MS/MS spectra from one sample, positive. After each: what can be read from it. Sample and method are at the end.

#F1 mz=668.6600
* 60.045 -> 100 = C2H6NO+
* 282.279 -> 44 = C18H36NO+
* 264.270 -> 31 = C18H34N+
* 300.290 -> 27 = C18H38NO2+
* 650.641 -> 25 = C42H84NO3+ (loss of H2O)
* 95.086 -> 22 = C7H11+
* 81.070 -> 17 = C6H9+
* 368.389 -> 10 = C24H50NO+
* 651.648 -> 9
* 109.101 -> 9 = C8H13+
* 67.055 -> 8 = C5H7+
* 97.101 -> 8 = C7H13+
* 83.086 -> 8 = C6H11+
* 69.071 -> 7 = C5H9+
* 57.071 -> 7 = C4H9+
* 71.086 -> 7 = C5H11+
* 93.070 -> 7 = C7H9+
* 123.117 -> 6 = C9H15+
Annotation: Probably Cer 42:0;O3, C42H85NO4, as [M+H]+. Retention 6.0 min.

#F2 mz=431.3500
* 119.086 -> 100 = C9H11+
* 167.071 -> 71 = C9H11O3+
* 135.081 -> 39 = C9H11O+
* 431.348 -> 18 = C28H47O3+ precursor
* 151.076 -> 15 = C9H11O2+
* 89.060 -> 12
* 207.102 -> 11 = C12H15O3+
* 165.091 -> 10 = C10H13O2+
* 57.070 -> 10 = C4H9+
* 107.086 -> 9 = C8H11+
* 71.086 -> 9 = C5H11+
* 133.086 -> 8
* 193.086 -> 8 = C11H13O3+
* 85.101 -> 5 = C6H13+
* 203.106 -> 4 = C13H15O2+
* 189.090 -> 4 = C12H13O2+
Annotation: Ion formula probably C28H47O3+. Retention 6.1 min.
Structure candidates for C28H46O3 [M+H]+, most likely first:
CC(=CCC1=C(O)C(C)=C(C)C(=O)C1=O)CCCC(C)CCCC(C)CCCC(C)C, p=15%
CC1=C(C)C2=C(CCC(C)(CCCC(C)CCCC(C)CCCC(C)C)O2)C(=O)C1=O, p=13%
not listed, p=72%

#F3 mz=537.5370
* 282.278 -> 100 = C18H36NO+
* 281.295 -> 28 = C18H37N2+
* 299.305 -> 20 = C18H39N2O+
* 283.282 -> 19
* 300.308 -> 5
Annotation: [M+H]+ of C34H68N2O2; a weak lead is N-[2-(hexadecanoylamino)ethyl]hexadecanamide, CCCCCCCCCCCCCCCC(=O)NCCNC(=O)CCCCCCCCCCCCCCC or something close to it. Likely class: Fatty Acyls. Retention 6.1 min.
Structure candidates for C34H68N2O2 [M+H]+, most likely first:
N-[2-(hexadecanoylamino)ethyl]hexadecanamide, CCCCCCCCCCCCCCCC(=O)NCCNC(=O)CCCCCCCCCCCCCCC, p=68%
not listed, p=32%

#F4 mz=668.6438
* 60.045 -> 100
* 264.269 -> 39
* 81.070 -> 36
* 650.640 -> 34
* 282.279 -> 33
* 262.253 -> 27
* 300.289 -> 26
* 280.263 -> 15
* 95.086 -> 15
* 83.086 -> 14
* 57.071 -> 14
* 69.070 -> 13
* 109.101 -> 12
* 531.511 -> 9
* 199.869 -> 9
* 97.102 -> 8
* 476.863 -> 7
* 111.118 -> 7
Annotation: Small ions: 111.118 C8H15+, 109.101 C8H13+, 97.102 C7H13+, 95.086 C7H11+, 83.086 C6H11+, 81.070 C6H9+, 69.070 C5H9+, 60.045 C2H6NO+, 57.071 C4H9+. Retention 6.1 min.

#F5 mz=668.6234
* 60.045 -> 100 = C2H6NO+
* 262.253 -> 47 = C18H32N+
* 280.264 -> 38 = C18H34NO+
* 81.070 -> 28 = C6H9+
* 650.610 -> 27 = C41H80NO4+ (loss of H2O)
* 95.086 -> 22 = C7H11+
* 69.070 -> 17 = C5H9+
* 109.102 -> 14 = C8H13+
* 67.055 -> 9 = C5H7+
* 298.275 -> 9 = C18H36NO2+
* 97.101 -> 8 = C7H13+
* 121.101 -> 8 = C9H13+
* 57.071 -> 7 = C4H9+
* 300.289 -> 7 = C18H38NO2+
* 651.612 -> 6
* 632.598 -> 6 = C41H78NO3+ (loss of 2 H2O)
* 72.045 -> 6 = C3H6NO+
* 245.227 -> 6 = C18H29+
Annotation: C41H82NO5+; most likely C41H81NO5 as [M+H]+. No structure assigned. Likely class: Sphingolipids. Retention 6.2 min.

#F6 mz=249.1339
* 124.087 -> 100 = C6H10N3+ (loss of C6H7NO2)
* 207.124 -> 50 = C10H15N4O+ (loss of C2H2O)
* 81.070 -> 41 = C6H9+ (loss of C6H8N4O2)
* 249.135 -> 38 = C12H17N4O2+ precursor
* 190.098 -> 31 = C10H12N3O+ (loss of C2H5NO)
* 166.098 -> 29 = C8H12N3O+ (loss of C4H5NO)
* 162.043 -> 28 = C8H6N2O2+•
* 208.108 -> 25 = C10H14N3O2+ (loss of C2H3N)
* 125.071 -> 21 = C6H9N2O+ (loss of C6H8N2O)
* 79.054 -> 13 = C6H7+ (loss of C6H10N4O2)
* 165.114 -> 13 = C8H13N4+ (loss of C4H4O2)
* 150.067 -> 8 = C7H8N3O+ (loss of C5H9NO)
* 148.087 -> 8 = C8H10N3+ (loss of C4H7NO2)
* 191.081 -> 7 = C10H11N2O2+ (loss of C2H6N2)
* 170.056 -> 5
* 59.050 -> 5 = C3H7O+ (loss of C9H10N4O)
* 84.044 -> 4 = C4H6NO+ (loss of C8H11N3O)
Annotation: Ion formula probably C12H17N4O2+. Another ion of the same compound would help confirm this. Retention 6.2 min.

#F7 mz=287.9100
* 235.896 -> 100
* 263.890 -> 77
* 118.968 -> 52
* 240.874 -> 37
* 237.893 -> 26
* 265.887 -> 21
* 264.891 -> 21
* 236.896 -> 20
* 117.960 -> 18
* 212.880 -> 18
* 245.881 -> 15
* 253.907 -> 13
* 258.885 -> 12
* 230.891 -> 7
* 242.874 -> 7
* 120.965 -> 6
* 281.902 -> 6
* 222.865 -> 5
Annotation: Reads as inorganic or metal-containing ion. Retention 6.2 min.

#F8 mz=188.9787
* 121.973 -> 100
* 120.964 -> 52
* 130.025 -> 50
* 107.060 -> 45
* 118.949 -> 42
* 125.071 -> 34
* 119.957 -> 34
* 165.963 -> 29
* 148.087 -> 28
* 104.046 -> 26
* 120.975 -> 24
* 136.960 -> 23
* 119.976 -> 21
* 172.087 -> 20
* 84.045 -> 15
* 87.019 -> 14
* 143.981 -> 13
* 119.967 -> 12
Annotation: Reads as inorganic or metal-containing ion. A better scan would help confirm this. Retention 6.2 min.

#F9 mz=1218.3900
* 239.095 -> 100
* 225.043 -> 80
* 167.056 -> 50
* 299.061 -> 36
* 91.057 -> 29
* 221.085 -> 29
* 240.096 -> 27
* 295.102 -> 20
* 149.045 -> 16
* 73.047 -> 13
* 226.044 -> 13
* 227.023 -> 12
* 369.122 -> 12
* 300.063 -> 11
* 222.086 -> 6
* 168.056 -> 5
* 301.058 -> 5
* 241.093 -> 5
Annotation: Reads as siloxane background ion. Retention 6.3 min.

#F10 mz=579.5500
* 282.278 -> 100 = C18H36NO+
* 324.289 -> 83 = C20H38NO2+
* 323.306 -> 55 = C20H39N2O+
* 281.295 -> 33 = C18H37N2+
* 310.310 -> 28 = C20H40NO+
* 579.548 -> 27 = C36H71N2O3+ precursor
* 299.306 -> 25 = C18H39N2O+
* 283.282 -> 23
* 341.317 -> 22 = C20H41N2O2+
* 325.293 -> 10
* 296.257 -> 8 = C18H34NO2+
* 300.310 -> 7
* 295.273 -> 6 = C18H35N2O+
* 59.050 -> 6 = C3H7O+
* 87.044 -> 6 = C4H7O2+
* 57.070 -> 6 = C4H9+
* 470.709 -> 5
* 113.975 -> 5
Annotation: C36H71N2O3+; most likely C36H70N2O3 as [M+H]+. No structure assigned. Retention 6.3 min.
Structure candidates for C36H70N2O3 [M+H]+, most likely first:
CCCCCCCCCCCCCCCC(=O)NCCN(C(C)=O)C(=O)CCCCCCCCCCCCCCC (in silico), p=13%
CCCCCCCCCCCCCCCC(=O)N(CCNC(C)=O)C(=O)CCCCCCCCCCCCCCC (in silico), p=3%
not listed, p=84%

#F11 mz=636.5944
* 262.253 -> 100 = C18H32N+
* 264.268 -> 42 = C18H34N+
* 87.044 -> 19 = C4H7O2+
* 59.050 -> 15 = C3H7O+
* 263.256 -> 14
* 250.253 -> 13 = C17H32N+
* 280.263 -> 6 = C18H34NO+
* 95.086 -> 6 = C7H11+
* 93.070 -> 6 = C7H9+
* 94.065 -> 5 = C6H8N+
* 109.102 -> 5 = C8H13+
* 265.272 -> 5
* 81.070 -> 4 = C6H9+
Annotation: C40H78NO4+; most likely C40H77NO4 as [M+H]+. No structure assigned. Retention 6.3 min.

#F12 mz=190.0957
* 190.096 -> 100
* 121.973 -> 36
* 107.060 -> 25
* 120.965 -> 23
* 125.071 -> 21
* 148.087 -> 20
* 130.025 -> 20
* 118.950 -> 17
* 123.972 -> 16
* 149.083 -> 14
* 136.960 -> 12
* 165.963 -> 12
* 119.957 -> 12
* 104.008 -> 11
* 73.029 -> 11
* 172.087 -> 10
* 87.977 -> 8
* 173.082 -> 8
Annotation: Small ions: 107.060 C6H7N2+. Retention 6.3 min.

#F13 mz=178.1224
* 178.123 -> 100 = C11H16NO+ precursor
* 119.049 -> 40 = C8H7O+ (loss of C3H9N)
* 58.066 -> 17 = C3H8N+ (loss of C8H8O)
* 136.087 -> 16
* 126.066 -> 10
* 137.071 -> 10
* 91.054 -> 9 = C7H7+ (loss of C4H9NO)
* 161.071 -> 5
* 135.092 -> 5
* 120.053 -> 5
* 150.103 -> 5
* 137.082 -> 4
* 88.021 -> 4
* 138.066 -> 4
* 137.107 -> 4
* 73.029 -> 4
* 161.108 -> 3
* 151.086 -> 3
Annotation: Ion formula probably C11H16NO+. Retention 6.3 min.
Structure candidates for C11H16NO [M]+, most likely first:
(2-formylphenyl)methyl-trimethylazanium, C[N+](C)(C)Cc1ccccc1C=O, p=8%
(3-formylphenyl)methyl-trimethylazanium, C[N+](C)(C)Cc1cccc(C=O)c1, p=6%
(4-formylphenyl)methyl-trimethylazanium, C[N+](C)(C)Cc1ccc(C=O)cc1, p=3%
not listed, p=83%

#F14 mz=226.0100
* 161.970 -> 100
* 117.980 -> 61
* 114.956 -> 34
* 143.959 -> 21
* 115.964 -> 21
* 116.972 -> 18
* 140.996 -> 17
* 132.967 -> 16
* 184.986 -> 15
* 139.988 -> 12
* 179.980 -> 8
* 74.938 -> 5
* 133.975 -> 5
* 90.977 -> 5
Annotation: Reads as inorganic or metal-containing ion. Retention 6.4 min.

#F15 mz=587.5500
* 587.549 -> 100 = C36H72N2NaO2+ precursor
* 283.263 -> 87 = C18H35O2+
Annotation: Ion formula probably C36H72N2NaO2+. Another ion of the same compound would help confirm this. Retention 6.4 min.

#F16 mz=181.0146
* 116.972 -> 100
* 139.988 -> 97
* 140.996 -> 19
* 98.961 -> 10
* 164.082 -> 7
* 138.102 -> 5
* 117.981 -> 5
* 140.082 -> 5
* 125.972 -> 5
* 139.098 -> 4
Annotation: Probably not a sample metabolite as such: nickel adduct ion, NiC6H9N3+. Retention 6.4 min.

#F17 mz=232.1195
* 150.066 -> 100 = C7H8N3O+ (loss of C4H6N2)
* 232.121 -> 60 = C11H14N5O+ precursor
* 83.061 -> 52 = C4H7N2+ (loss of C7H7N3O)
* 104.008 -> 39
* 148.087 -> 33 = C8H10N3+ (loss of C3H4N2O)
* 87.977 -> 27
* 107.061 -> 19 = C6H7N2+ (loss of C5H7N3O)
* 167.962 -> 18
* 123.973 -> 13
* 149.072 -> 13 = C8H9N2O+ (loss of C3H5N3)
* 190.096 -> 12
* 191.093 -> 12 = C9H11N4O+ (loss of C2H3N)
* 147.014 -> 12
* 105.004 -> 8
* 130.025 -> 7
* 151.070 -> 7
* 189.113 -> 7 = C10H13N4+ (loss of HNCO)
* 173.030 -> 5
Annotation: C11H14N5O+; most likely C11H13N5O as [M+H]+. No structure assigned. A better scan would help confirm this. Retention 6.4 min.

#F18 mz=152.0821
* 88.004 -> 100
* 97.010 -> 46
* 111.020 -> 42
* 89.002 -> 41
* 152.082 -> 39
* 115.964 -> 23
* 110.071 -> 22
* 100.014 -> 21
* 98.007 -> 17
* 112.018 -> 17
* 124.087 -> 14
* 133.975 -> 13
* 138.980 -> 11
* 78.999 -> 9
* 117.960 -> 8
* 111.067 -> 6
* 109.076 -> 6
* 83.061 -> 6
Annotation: Ion formula probably C7H10N3O+. A better scan would help confirm this. Retention 6.4 min.

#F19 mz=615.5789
* 309.278 -> 100
* 615.581 -> 72 = C38H76N2NaO2+ precursor
* 87.044 -> 51 = C4H7O2+
* 310.282 -> 28
* 59.050 -> 12 = C3H7O+
* 89.060 -> 10
* 73.029 -> 9 = C3H5O2+
* 87.049 -> 9
* 85.101 -> 9 = C6H13+
* 544.505 -> 7 = C34H67NNaO2+ (loss of C4H9N)
* 293.696 -> 6
* 158.873 -> 6
* 64.978 -> 6
* 109.016 -> 6
* 167.173 -> 6
* 78.107 -> 6
* 71.026 -> 5
Annotation: [M+Na]+ of C38H76N2O2; a weak lead is CCCCCCCCCCCCCCCCCC(=O)NCCNC(=O)CCCCCCCCCCCCCCCCC or something close to it. Likely class: Fatty Acyls. Another ion of the same compound would help confirm this. Retention 6.5 min.

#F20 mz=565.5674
* 282.278 -> 100 = C18H36NO+
* 310.309 -> 95 = C20H40NO+
* 281.295 -> 33 = C18H37N2+
* 309.326 -> 32 = C20H41N2+
* 299.305 -> 25 = C18H39N2O+
* 327.337 -> 24 = C20H43N2O+
* 311.313 -> 19
* 283.282 -> 18
* 565.567 -> 11 = C36H73N2O2+ precursor
* 300.308 -> 4
* 328.341 -> 4
Annotation: Likely N-[2-(hexadecanoylamino)ethyl]octadecanamide, CCCCCCCCCCCCCCCCCC(=O)NCCNC(=O)CCCCCCCCCCCCCCC or a close isomer (C36H72N2O2, [M+H]+). Likely class: Fatty Acyls. Retention 6.5 min.
Structure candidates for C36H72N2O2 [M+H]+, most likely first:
N-[2-(hexadecanoylamino)ethyl]octadecanamide, CCCCCCCCCCCCCCCCCC(=O)NCCNC(=O)CCCCCCCCCCCCCCC, p=73%
not listed, p=27%

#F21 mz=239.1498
* 89.060 -> 100 = C4H9O2+ (loss of C6H14O4)
* 73.029 -> 53 = C3H5O2+ (loss of C7H18O4)
* 133.086 -> 42 = C6H13O3+ (loss of C4H10O3)
* 195.123 -> 38 = C8H19O5+ (loss of C2H4O)
* 90.977 -> 19
* 180.038 -> 9
* 87.044 -> 8 = C4H7O2+ (loss of C6H16O4)
* 223.119 -> 5 = C9H19O6+ (loss of CH4)
* 163.077 -> 4
* 170.030 -> 4
Annotation: Likely pentaethylene glycol, OCCOCCOCCOCCOCCO (C10H22O6, [M+H]+). Likely class: Organooxygen compounds. Retention 6.5 min.
Structure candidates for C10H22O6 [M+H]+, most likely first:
pentaethylene glycol, OCCOCCOCCOCCOCCO, p=86%
not listed, p=14%

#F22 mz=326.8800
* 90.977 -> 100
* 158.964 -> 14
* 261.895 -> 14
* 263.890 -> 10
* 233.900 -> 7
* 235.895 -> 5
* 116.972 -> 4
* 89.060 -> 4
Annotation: Reads as inorganic or metal-containing ion. Retention 6.5 min.

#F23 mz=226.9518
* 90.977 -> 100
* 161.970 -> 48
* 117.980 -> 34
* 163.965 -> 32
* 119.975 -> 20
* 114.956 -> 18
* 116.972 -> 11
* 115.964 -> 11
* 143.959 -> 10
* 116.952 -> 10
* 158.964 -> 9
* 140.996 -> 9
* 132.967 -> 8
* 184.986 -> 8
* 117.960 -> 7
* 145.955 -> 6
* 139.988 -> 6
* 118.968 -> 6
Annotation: Reads as inorganic or metal-containing ion. Retention 6.6 min.

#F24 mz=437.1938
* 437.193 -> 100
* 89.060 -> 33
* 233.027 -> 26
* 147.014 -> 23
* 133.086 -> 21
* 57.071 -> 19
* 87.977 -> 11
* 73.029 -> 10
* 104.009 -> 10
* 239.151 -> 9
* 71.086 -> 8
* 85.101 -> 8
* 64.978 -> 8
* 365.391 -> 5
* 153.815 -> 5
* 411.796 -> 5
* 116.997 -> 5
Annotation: Small ions: 89.060 C4H9O2+, 85.101 C6H13+, 73.029 C3H5O2+, 71.086 C5H11+, 57.071 C4H9+. Possible markers: 89.060 (polyethylene glycol unit). Retention 6.6 min.

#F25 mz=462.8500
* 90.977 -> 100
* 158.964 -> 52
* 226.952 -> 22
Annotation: Probably not a sample metabolite as such: salt cluster ion, C4H8O10Cl2Na6K+. Retention 6.6 min.

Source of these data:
Species: Homo sapiens
Mass spectrometer: Q Exactive
Method: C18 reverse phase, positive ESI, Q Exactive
Run type: standard
Extract: ethanol-water (9:1)
Repository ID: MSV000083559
